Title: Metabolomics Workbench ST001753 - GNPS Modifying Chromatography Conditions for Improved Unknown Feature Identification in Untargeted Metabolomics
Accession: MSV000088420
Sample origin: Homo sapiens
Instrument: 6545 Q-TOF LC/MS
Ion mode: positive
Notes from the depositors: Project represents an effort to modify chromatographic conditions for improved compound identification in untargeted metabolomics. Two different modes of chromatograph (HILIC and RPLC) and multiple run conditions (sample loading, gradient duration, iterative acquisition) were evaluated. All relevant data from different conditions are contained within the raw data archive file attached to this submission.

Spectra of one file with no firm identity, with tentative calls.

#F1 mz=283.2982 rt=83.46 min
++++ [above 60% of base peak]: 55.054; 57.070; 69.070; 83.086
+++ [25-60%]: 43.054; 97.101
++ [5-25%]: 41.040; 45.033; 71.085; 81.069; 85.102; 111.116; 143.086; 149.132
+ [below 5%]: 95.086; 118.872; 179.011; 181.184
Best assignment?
C19H39O+; most likely C19H38O as [M+H]+. No structure assigned.
Annotated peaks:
111.116 = C8H15+
97.101 = C7H13+
95.086 = C7H11+
85.102 = C6H13+
83.086 = C6H11+
81.069 = C6H9+
71.085 = C5H11+
69.070 = C5H9+
57.070 = C4H9+
55.054 = C4H7+
45.033 = C2H5O+
43.054 = C3H7+

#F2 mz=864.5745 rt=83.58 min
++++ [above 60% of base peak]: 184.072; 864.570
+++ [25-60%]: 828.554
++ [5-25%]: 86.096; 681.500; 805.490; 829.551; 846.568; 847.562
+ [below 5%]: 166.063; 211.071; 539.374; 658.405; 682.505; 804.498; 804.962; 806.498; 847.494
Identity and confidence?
C48H83NO10P+; most likely C48H82NO10P as [M+H]+. No structure assigned. Likely class: Glycerophospholipids.
Annotated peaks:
864.570 = C48H83NO10P+ precursor
828.554 = C48H79NO8P+
806.498 = C44H73NO10P+
681.500 = C43H70O4P+
658.405 = C34H61NO9P+
539.374 = C34H51O5+
184.072 = C5H15NO4P+
166.063 = C5H13NO3P+
86.096 = C5H12N+

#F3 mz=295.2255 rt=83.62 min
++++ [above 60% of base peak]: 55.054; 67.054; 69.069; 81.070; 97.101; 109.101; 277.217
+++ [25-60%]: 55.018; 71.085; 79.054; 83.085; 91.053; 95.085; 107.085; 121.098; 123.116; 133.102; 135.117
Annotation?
Fragments with one fitting formula: 135.117 C10H15+, 133.102 C10H13+, 123.116 C9H15+, 109.101 C8H13+, 107.085 C8H11+, 97.101 C7H13+, 95.085 C7H11+, 81.070 C6H9+, 79.054 C6H7+, 71.085 C5H11+, 67.054 C5H7+, 55.054 C4H7+, 55.018 C3H3O+.
